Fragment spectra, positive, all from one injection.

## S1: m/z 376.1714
247.1324 7
233.0729 17
229.1216 16 C13H15N3O+•
215.0618 20
202.1289 7
201.1233 100 C9H17N2O3+ (C6H9NO5 lost)
184.1000 11 C12H12N2+•
176.0920 24 C7H14NO4+
166.0553 14
158.0809 31 C7H12NO3+
156.1030 7
155.0836 15
148.0604 31 C5H10NO4+
137.0616 17
132.1027 10 C6H14NO2+
130.0517 17 C8H6N2+•
118.0879 19
116.0718 7
102.0564 15
86.0970 75 C5H12N+
84.0818 6
84.0458 25
-> C15H26N3O8+; most likely C15H25N3O8 as [M+H]+. No structure assigned. tR 0.7 min.
Chance of each structure for C15H25N3O8 [M+H]+: Asp-Ile-Glu, CCC(C)C(NC(=O)C(N)CC(=O)O)C(=O)NC(CCC(=O)O)C(=O)O (19%); Leu-Asp-Glu, CC(C)CC(N)C(=O)NC(CC(=O)O)C(=O)NC(CCC(=O)O)C(=O)O (11%); Asp-Leu-Glu, CC(C)CC(NC(=O)C(N)CC(=O)O)C(=O)NC(CCC(=O)O)C(=O)O (10%); other (60%)

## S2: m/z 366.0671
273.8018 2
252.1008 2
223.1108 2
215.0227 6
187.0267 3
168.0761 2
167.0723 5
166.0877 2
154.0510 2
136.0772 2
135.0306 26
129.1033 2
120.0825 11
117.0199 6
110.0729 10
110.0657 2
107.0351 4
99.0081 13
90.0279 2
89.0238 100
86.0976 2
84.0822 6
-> Small ions: 99.0081 C4H3O3+, 89.0238 C3H5O3+. tR 0.9 min.

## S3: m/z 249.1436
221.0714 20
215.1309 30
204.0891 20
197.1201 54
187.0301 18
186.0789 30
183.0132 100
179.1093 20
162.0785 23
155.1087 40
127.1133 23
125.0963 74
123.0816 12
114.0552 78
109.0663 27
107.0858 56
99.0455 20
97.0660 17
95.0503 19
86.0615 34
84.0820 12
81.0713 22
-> Small ions: 114.0552 C5H8NO2+, 107.0858 C8H11+. tR 0.9 min.

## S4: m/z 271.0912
271.0928 6 C11H15N2O6+ precursor
230.0857 13
229.0817 100 C9H13N2O5+ (C2H2O lost)
229.0607 6
227.1790 9
203.0255 3
199.0662 4
183.1155 4
183.0766 14 C8H11N2O3+ (C3H4O3 lost)
180.0937 4
171.0878 7
155.0832 4
142.0499 11 C6H8NO3+ (C5H7NO3 lost)
139.0865 20 C7H11N2O+ (C4H4O5 lost)
139.0771 3
127.0883 4
125.0978 5
120.0825 4
116.0723 6
109.0665 3
99.0455 4
88.0399 7 C3H6NO2+ (C8H9NO4 lost)
-> Ion formula probably C11H15N2O6+. tR 0.9 min.

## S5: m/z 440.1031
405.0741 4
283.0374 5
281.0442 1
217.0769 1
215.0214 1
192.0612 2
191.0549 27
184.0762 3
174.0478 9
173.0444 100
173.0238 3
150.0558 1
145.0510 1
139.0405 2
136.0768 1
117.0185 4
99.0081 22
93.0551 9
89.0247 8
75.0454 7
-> Small ions: 99.0081 C4H3O3+, 93.0551 C3H9O3+. tR 1.0 min.

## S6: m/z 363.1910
303.1468 1
303.0894 4
232.0856 2
206.1029 4
205.0970 32 C11H13N2O2+ (C8H14O3 lost)
189.0739 14
188.0704 100 C11H10NO2+ (C8H17NO3 lost)
187.1103 4
167.0702 7 C9H11O3+ (C10H16N2O2 lost)
159.0930 3
151.0406 1
149.0245 1
146.0599 19 C9H8NO+
144.0820 2
140.0715 2
132.1032 2
132.0822 2
129.1031 1
123.0452 2
118.0664 2
86.0977 5
84.0818 1
-> Ion formula probably C19H27N2O5+. tR 1.2 min.

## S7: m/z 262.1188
262.1181 16 C13H16N3O3+ precursor
244.1083 10 C13H14N3O2+ (H2O lost)
216.1131 25 C12H14N3O+ (CH2O2 lost)
215.1424 5
206.1028 4
205.0974 31 C11H13N2O2+ (C2H3NO lost)
189.0741 15
188.0706 100 C11H10NO2+ (C2H6N2O lost)
187.0891 7
170.0592 5 C11H8NO+ (C2H8N2O2 lost)
159.0918 9 C10H11N2+ (C3H5NO3 lost)
146.0598 15 C9H8NO+ (C4H8N2O2 lost)
141.0925 5
132.1018 5
132.0809 32 C9H10N+ (C4H6N2O3 lost)
130.0653 15 C9H8N+ (C4H8N2O3 lost)
123.0807 5
120.0810 77 C8H10N+ (C5H6N2O3 lost)
116.0709 95 C5H10NO2+ (C8H6N2O lost)
104.0533 59
86.0970 7 C5H12N+ (C8H4N2O3 lost)
85.0402 11 C3H5N2O+ (C10H11NO2 lost)
-> Tentatively Glycyl-tryptophan, NCC(=O)NC(Cc1c[nH]c2ccccc12)C(=O)O or a related isomer (C13H15N3O3, [M+H]+). Likely class: Carboxylic acids and derivatives. tR 1.7 min.
Chance of each structure for C13H15N3O3 [M+H]+: Glycyl-tryptophan, NCC(=O)NC(Cc1c[nH]c2ccccc12)C(=O)O (70%); other (30%)

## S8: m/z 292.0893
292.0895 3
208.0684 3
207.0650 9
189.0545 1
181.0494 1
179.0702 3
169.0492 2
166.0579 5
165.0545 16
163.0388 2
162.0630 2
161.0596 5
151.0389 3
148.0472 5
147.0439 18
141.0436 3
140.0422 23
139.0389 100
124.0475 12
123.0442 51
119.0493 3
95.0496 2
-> Likely epicatechin, Oc1cc(O)c2c(c1)OC(c1ccc(O)c(O)c1)C(O)C2 (C15H14O6, [M+H]+). Likely class: Flavonoids. What was isolated is the M+1 isotope of that ion. tR 1.8 min.

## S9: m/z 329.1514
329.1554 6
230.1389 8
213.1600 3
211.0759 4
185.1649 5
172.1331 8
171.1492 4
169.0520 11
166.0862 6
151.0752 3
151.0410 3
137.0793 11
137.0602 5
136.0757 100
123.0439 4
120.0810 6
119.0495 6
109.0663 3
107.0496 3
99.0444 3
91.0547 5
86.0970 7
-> Small ions: 172.1331 C9H18NO2+, 136.0757 C8H10NO+, 120.0810 C8H10N+, 86.0970 C5H12N+. tR 2.1 min.

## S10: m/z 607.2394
447.3541 2
343.1084 3
325.0915 7 C15H17O8+
266.1469 4
265.1433 25 C15H21O4+
199.0602 6 C9H11O5+
193.0858 5 C11H13O3+
185.0811 3
182.0529 11
181.0495 100 C9H9O4+
175.0752 2
155.0704 4
145.1027 2
145.0860 3
140.0469 3
137.0597 2
127.0393 2
123.0445 2
111.0444 3
109.0290 2
95.0496 2
81.0341 3
-> C30H39O13+; most likely C30H38O13 as [M+H]+. No structure assigned. tR 3.0 min.

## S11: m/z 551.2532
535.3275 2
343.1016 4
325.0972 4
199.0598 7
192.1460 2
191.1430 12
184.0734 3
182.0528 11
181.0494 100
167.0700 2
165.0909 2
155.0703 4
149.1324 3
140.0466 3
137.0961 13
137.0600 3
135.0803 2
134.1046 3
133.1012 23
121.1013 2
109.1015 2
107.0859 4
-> Small ions: 137.0961 C9H13O+, 133.1012 C10H13+. tR 3.3 min.

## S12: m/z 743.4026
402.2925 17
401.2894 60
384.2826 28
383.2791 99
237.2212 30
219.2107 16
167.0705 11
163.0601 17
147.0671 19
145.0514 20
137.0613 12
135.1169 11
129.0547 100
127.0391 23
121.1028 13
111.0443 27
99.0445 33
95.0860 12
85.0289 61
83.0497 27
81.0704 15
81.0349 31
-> Small ions: 163.0601 C6H11O5+, 135.1169 C10H15+, 129.0547 C6H9O3+, 127.0391 C6H7O3+, 111.0443 C6H7O2+, 99.0445 C5H7O2+, 95.0860 C7H11+, 85.0289 C4H5O2+, 83.0497 C5H7O+, 81.0704 C6H9+. tR 3.6 min.

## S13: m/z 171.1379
171.1375 6 C10H19O2+ precursor
148.9771 2
143.1066 3
126.0995 7
125.0962 62
111.0807 1
109.1013 3
108.0891 1
107.0858 13 C8H11+ (C2H8O2 lost)
101.0599 2
98.1048 9
97.1016 100 C7H13+ (C3H6O2 lost)
97.0655 2
95.0859 3
93.0705 2
89.0714 6
87.0446 2
84.0893 3
83.0861 43 C6H11+ (C4H8O2 lost)
83.0497 3
81.0704 8 C6H9+ (C4H10O2 lost)
79.0548 6 C6H7+ (C4H12O2 lost)
-> Tentatively the lipid FA 8:1 ethyl ester (C10H18O2, [M+H]+). tR 3.7 min.

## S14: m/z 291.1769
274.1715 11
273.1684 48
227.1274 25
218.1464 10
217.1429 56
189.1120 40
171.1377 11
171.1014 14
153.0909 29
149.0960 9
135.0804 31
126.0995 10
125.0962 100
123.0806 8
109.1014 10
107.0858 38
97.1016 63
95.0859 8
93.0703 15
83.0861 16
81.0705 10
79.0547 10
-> Small ions: 149.0960 C10H13O+, 135.0804 C9H11O+, 109.1014 C8H13+, 107.0858 C8H11+, 97.1016 C7H13+, 95.0859 C7H11+, 93.0703 C7H9+, 83.0861 C6H11+, 81.0705 C6H9+, 79.0547 C6H7+. tR 3.7 min.

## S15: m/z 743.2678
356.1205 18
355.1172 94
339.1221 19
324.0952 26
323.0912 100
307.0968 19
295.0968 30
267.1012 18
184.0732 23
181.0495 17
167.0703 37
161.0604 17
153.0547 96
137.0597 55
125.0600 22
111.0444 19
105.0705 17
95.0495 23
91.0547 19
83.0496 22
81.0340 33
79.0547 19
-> Formula candidates: C41H43O13+ (95% of fragment height). Small ions: 153.0547 C8H9O3+, 125.0600 C7H9O2+, 111.0444 C6H7O2+, 105.0705 C8H9+, 95.0495 C6H7O+, 91.0547 C7H7+, 83.0496 C5H7O+, 81.0340 C5H5O+, 79.0547 C6H7+. tR 3.8 min.

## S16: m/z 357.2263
357.2275 35 C19H33O6+ precursor
325.1062 16
307.0964 28
215.1271 18 C11H19O4+ (C8H14O2 lost)
159.1035 17
153.0909 19 C9H13O2+
149.0959 15 C10H13O+
141.0908 17 C8H13O2+
137.0597 30 C8H9O2+
125.0962 51
123.0805 22
119.0857 15 C9H11+
111.0807 20 C7H11O+
109.1014 31 C8H13+
107.0859 28 C8H11+
99.0444 17 C5H7O2+
97.1016 34 C7H13+
95.0860 100 C7H11+
93.0704 26 C7H9+
83.0861 26 C6H11+
81.0704 28 C6H9+
79.0549 16 C6H7+
-> C19H33O6+; most likely C19H32O6 as [M+H]+. No structure assigned. tR 3.9 min.

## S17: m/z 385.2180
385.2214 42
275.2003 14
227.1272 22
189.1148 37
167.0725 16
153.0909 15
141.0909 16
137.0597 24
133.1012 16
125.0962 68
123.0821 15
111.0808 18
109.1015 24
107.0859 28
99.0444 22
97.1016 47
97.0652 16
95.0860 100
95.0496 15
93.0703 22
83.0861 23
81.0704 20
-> Formula candidates: C15H33N2O9+ (96% of fragment height). Small ions: 141.0909 C8H13O2+, 133.1012 C10H13+, 111.0808 C7H11O+, 109.1015 C8H13+, 107.0859 C8H11+, 99.0444 C5H7O2+, 97.1016 C7H13+, 97.0652 C6H9O+, 95.0860 C7H11+, 95.0496 C6H7O+, 93.0703 C7H9+, 83.0861 C6H11+, 81.0704 C6H9+. tR 4.0 min.

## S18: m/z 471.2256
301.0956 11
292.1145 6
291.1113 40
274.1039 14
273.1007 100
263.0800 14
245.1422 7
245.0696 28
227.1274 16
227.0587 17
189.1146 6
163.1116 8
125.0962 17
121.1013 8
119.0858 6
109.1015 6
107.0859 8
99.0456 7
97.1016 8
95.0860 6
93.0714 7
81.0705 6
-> Small ions: 163.1116 C11H15O+, 121.1013 C9H13+, 119.0858 C9H11+, 109.1015 C8H13+, 107.0859 C8H11+, 97.1016 C7H13+, 95.0860 C7H11+, 81.0705 C6H9+. tR 4.0 min.

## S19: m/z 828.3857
447.3465 5 C28H47O4+
387.0912 6 C16H19O11+
377.0704 5 C14H17O12+
359.0605 20 C14H15O11+
261.0601 5 C10H13O8+
255.2317 5 C16H31O2+
244.0533 11
243.0497 100 C10H11O7+
233.0291 24 C8H9O8+
215.0184 25 C8H7O7+
173.0440 5 C7H9O5+
163.0603 5 C6H11O5+
145.0514 30
127.0390 49 C6H7O3+
117.0184 17 C4H5O4+
109.0287 47 C6H5O2+
99.0444 9 C5H7O2+
99.0092 17
97.0288 13 C5H5O2+
89.0238 44 C3H5O3+
85.0289 30 C4H5O2+
81.0340 15 C5H5O+
-> Ion formula probably C36H62NO20+. tR 4.2 min.

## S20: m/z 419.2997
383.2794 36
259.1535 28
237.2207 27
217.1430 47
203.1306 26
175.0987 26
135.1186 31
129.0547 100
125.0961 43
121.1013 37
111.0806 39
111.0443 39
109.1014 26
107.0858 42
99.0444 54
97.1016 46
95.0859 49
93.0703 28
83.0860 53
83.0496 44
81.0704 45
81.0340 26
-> Formula candidates: C22H43O7+ (92% of fragment height). Top candidate: [M+H]+ of C22H42O7. If C22H43O7+: fragment formulas: 383.2794 C22H39O5+, 259.1535 C13H23O5+, 237.2207 C16H29O+, 217.1430 C11H21O4+, 129.0547 C6H9O3+, 121.1013 C9H13+, 111.0806 C7H11O+, 111.0443 C6H7O2+, 109.1014 C8H13+, 107.0858 C8H11+, 99.0444 C5H7O2+, 97.1016 C7H13+, 95.0859 C7H11+, 93.0703 C7H9+, 83.0860 C6H11+, 83.0496 C5H7O+, 81.0704 C6H9+, 81.0340 C5H5O+. Mass differences fit 2 H2O to 383.2794. tR 4.4 min.

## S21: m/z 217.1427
203.1276 13 C10H19O4+ (CH2 lost)
189.1121 34 C9H17O4+ (C2H4 lost)
173.1173 17 C9H17O3+ (C2H4O lost)
171.1016 18 C9H15O3+ (C2H6O lost)
157.0882 16
153.1273 12 C10H17O+ (CH2O2 + H2O lost)
143.1066 17 C8H15O2+ (C3H6O2 lost)
143.0703 100 C7H11O3+ (C4H10O lost)
139.0771 13
135.1169 16 C10H15+ (CH6O4 lost)
125.0962 59
125.0599 16
115.0757 16 C6H11O2+ (C5H10O2 lost)
111.0807 27 C7H11O+ (C4H10O3 lost)
109.1015 18 C8H13+ (C3H8O4 lost)
107.0871 13
97.1016 15 C7H13+ (C4H8O4 lost)
97.0652 37 C6H9O+ (C5H12O3 lost)
95.0860 9 C7H11+ (C4H10O4 lost)
93.0704 10 C7H9+ (C4H12O4 lost)
83.0861 37 C6H11+ (C5H10O4 lost)
79.0548 13 C6H7+ (C5H14O4 lost)
-> Ion formula probably C11H21O4+. tR 4.6 min.

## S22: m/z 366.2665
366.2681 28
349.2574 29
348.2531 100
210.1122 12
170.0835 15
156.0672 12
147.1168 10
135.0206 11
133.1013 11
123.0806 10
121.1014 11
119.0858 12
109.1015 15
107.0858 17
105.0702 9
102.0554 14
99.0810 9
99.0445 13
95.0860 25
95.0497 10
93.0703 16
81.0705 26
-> Small ions: 147.1168 C11H15+, 133.1013 C10H13+, 121.1014 C9H13+, 119.0858 C9H11+, 109.1015 C8H13+, 107.0858 C8H11+, 105.0702 C8H9+, 102.0554 C4H8NO2+, 99.0810 C6H11O+, 99.0445 C5H7O2+, 95.0860 C7H11+, 95.0497 C6H7O+, 93.0703 C7H9+, 81.0705 C6H9+. tR 4.6 min.

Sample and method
Sample origin: Homo sapiens
Mass spectrometer: Q Exactive
Preparation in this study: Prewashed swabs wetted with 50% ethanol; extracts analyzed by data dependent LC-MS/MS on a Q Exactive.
Material: skin and surface swab
Extract: 50% ethanol swab
Title: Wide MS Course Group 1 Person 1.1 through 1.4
